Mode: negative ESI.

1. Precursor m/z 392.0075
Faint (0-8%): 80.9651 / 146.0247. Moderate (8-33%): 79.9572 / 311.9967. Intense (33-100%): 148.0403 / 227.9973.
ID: Candidate ion formulas, none certain: C16H10NO9S- (score 0.17, explains 93%). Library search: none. Collision energy 40.

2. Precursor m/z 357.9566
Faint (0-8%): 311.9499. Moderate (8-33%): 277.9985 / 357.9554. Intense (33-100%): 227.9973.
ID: Losses from the precursor: SO3 to 277.9985. Candidate ion formulas, none certain: C10H10Cl2NO7S- (score 0.09, explains 94%). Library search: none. Collision energy 15.

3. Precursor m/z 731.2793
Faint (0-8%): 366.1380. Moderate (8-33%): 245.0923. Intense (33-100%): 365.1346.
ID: Best ion formula, uncertain: C34H43N4O14-. This ion alone may not settle the call. Confidence 0.85. Collision energy 20.

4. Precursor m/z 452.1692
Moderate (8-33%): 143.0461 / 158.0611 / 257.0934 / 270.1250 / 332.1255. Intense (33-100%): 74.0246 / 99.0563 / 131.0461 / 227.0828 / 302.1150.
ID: Fragments with one fitting formula: 99.0563 C4H7N2O-, 74.0246 C2H4NO2-. Candidate ion formulas, none certain: C20H26N3O9- (score 0.26, explains 96%). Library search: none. Collision energy 40.

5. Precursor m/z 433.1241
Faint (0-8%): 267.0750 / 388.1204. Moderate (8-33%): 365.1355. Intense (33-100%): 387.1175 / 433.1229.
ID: Losses from the precursor: CH2O2 to 387.1175. Best ion formula, uncertain: C18H22N2NaO9-. This ion alone may not settle the call. Confidence 0.88. Collision energy 10.

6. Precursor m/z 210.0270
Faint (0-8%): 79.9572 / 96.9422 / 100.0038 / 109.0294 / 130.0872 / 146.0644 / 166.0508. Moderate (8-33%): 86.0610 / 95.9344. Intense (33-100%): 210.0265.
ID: Fragments with one fitting formula: 100.0038 C3H2NO3-. Candidate ion formulas, none certain: C6H12NO3S2- (score 0.79, explains 95%). The first would be C6H13NO3S2 as [M-H]-. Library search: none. Collision energy 20.

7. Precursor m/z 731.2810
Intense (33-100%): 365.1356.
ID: Composition C34H43N4O14-; not identified further. This ion alone may not settle the call. Confidence 0.92. Collision energy 15.

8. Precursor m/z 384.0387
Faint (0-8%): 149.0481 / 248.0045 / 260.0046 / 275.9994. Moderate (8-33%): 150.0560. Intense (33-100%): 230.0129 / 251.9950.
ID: Losses from the precursor: C5H8O4 to 251.9950. Candidate ion formulas, none certain: C15H14NO9S- (score 0.56, explains 97%). The first would be C15H15NO9S as [M-H]-. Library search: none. Collision energy 30.

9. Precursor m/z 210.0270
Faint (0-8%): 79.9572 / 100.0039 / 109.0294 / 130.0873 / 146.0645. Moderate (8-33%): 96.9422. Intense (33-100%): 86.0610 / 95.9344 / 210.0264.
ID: Fragments with one fitting formula: 100.0039 C3H2NO3-. Candidate ion formulas, none certain: C6H12NO3S2- (score 0.80, explains 93%). The first would be C6H13NO3S2 as [M-H]-. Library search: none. Collision energy 25.

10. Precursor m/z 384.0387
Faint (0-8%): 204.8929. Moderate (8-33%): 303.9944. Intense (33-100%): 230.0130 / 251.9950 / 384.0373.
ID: Losses from the precursor: C5H8O4 to 251.9950. Candidate ion formulas, none certain: C15H14NO9S- (score 0.56, explains 85%). The first would be C15H15NO9S as [M-H]-. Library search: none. Collision energy 10.

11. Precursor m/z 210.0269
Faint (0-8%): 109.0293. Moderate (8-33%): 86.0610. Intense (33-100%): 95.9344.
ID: Candidate ion formulas, none certain: C6H12NO3S2- (score 0.77, explains 96%). The first would be C6H13NO3S2 as [M-H]-. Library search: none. Collision energy 40.

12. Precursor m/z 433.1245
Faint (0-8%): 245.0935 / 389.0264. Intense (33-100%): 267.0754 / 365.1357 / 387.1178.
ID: Losses from the precursor: CH2O2 to 387.1178. Best ion formula, uncertain: C18H22N2NaO9-. This ion alone may not settle the call. Confidence 0.89. Collision energy 15.

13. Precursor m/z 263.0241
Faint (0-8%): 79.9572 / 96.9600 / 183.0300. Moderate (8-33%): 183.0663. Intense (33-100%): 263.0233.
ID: Reads as calcium adduct ion (CaC11H11O5-). Confidence 0.67. Collision energy 15.

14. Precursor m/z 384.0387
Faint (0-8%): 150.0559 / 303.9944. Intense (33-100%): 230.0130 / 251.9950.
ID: Losses from the precursor: C5H8O4 to 251.9950. Candidate ion formulas, none certain: C15H14NO9S- (score 0.58, explains 92%). The first would be C15H15NO9S as [M-H]-. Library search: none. Collision energy 25.

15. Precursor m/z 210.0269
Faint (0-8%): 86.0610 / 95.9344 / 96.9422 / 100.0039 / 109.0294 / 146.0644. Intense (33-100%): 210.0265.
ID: Fragments with one fitting formula: 100.0039 C3H2NO3-. Candidate ion formulas, none certain: C6H12NO3S2- (score 0.84, explains 100%). The first would be C6H13NO3S2 as [M-H]-. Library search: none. Collision energy 15.

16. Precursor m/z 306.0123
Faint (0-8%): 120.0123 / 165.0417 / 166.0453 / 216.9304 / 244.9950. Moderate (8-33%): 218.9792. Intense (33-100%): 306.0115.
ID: Likely inorganic or metal-containing ion. Confidence 0.80. Collision energy 15.

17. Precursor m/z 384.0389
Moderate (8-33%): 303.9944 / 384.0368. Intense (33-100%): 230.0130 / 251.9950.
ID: Losses from the precursor: C5H8O4 to 251.9950. Candidate ion formulas, none certain: C15H14NO9S- (score 0.57, explains 86%). The first would be C15H15NO9S as [M-H]-. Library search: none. Collision energy 15.

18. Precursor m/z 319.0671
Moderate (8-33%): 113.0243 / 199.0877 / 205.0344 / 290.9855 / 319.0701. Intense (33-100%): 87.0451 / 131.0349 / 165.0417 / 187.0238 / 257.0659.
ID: Losses from the precursor: C5H8O4 to 187.0238. Fragments with one fitting formula: 113.0243 C5H5O3-, 87.0451 C4H7O2-. Candidate ion formulas, none certain: C12H15O10- (score 0.76, explains 81%). The first would be C12H16O10 as [M-H]-. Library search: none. Collision energy 20.

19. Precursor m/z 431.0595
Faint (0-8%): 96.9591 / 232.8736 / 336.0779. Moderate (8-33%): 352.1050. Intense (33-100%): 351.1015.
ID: Losses from the precursor: SO3 to 351.1015. Candidate ion formulas, none certain: C16H19N2O8S2- (score 0.49, explains 81%). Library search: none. Collision energy 25.

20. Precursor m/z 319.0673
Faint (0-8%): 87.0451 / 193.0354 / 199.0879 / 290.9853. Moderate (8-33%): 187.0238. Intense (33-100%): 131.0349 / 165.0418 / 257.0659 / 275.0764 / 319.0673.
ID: Losses from the precursor: CO2 to 275.0764, C5H8O4 to 187.0238. Fragments with one fitting formula: 87.0451 C4H7O2-. Formula: undetermined. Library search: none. Collision energy 10.

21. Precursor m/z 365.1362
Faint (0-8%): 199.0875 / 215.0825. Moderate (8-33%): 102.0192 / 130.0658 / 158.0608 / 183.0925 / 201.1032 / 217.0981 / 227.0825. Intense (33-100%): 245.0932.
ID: Fragments: 245.0932 C13H13N2O3-, 217.0981 C12H13N2O2-, 201.1032 C12H13N2O-, 183.0925 C12H11N2-, 158.0608 C10H8NO-, 130.0658 C9H8N-. [M-H]- of C17H22N2O7; a weak lead is Tryptophan 2-C-mannoside, NC(Cc1c(C2OC(CO)C(O)C(O)C2O)[nH]c2ccccc12)C(=O)O or something close to it. Confidence 0.68. Collision energy 30.
Candidates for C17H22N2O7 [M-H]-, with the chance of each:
- Tryptophan 2-C-mannoside, NC(Cc1c(C2OC(CO)C(O)C(O)C2O)[nH]c2ccccc12)C(=O)O (39%)
- O=C(O)C1Cc2c([nH]c3ccccc23)C(C(O)C(O)C(O)C(O)CO)N1 (13%)
- not listed (48%)

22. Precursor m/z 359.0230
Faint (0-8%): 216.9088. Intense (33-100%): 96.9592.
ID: Likely inorganic or metal-containing ion. Confidence 0.80. Collision energy 25.

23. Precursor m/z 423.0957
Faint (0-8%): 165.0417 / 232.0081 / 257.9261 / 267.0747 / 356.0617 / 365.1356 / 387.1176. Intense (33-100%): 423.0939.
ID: Losses from the precursor: HCl to 387.1176. Best ion formula, uncertain: C17H21ClN2NaO7-. This ion alone may not settle the call. Confidence 0.80. Collision energy 10.

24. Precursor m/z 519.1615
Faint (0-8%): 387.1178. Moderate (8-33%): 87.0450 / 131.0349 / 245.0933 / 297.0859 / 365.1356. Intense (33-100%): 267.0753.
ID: Fragments with one fitting formula: 87.0450 C4H7O2-. Candidate ion formulas, none certain: C17H32N2O14P- (score 0.14, explains 97%). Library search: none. Collision energy 30.

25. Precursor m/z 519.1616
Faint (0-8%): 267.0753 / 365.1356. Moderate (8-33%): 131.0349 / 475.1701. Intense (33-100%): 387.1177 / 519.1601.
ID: Losses from the precursor: CO2 to 475.1701, C5H8O4 to 387.1177. Formula: undetermined. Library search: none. Collision energy 10.

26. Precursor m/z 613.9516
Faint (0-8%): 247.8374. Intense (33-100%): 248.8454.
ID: Likely inorganic or metal-containing ion. Confidence 0.80. Collision energy 20.

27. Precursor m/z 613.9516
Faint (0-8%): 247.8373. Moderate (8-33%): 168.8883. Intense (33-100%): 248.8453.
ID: Likely inorganic or metal-containing ion. Confidence 0.80. Collision energy 25.

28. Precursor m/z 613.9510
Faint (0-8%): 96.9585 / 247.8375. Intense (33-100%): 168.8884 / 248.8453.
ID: Likely inorganic or metal-containing ion. Confidence 0.80. Collision energy 30.

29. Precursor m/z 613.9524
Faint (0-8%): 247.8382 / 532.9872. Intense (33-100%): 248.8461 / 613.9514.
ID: Likely inorganic or metal-containing ion. Confidence 0.80. Collision energy 10.

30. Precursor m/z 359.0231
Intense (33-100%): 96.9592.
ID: Likely inorganic or metal-containing ion. Confidence 0.80. Collision energy 50.

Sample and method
Study organism: Homo sapiens
Title: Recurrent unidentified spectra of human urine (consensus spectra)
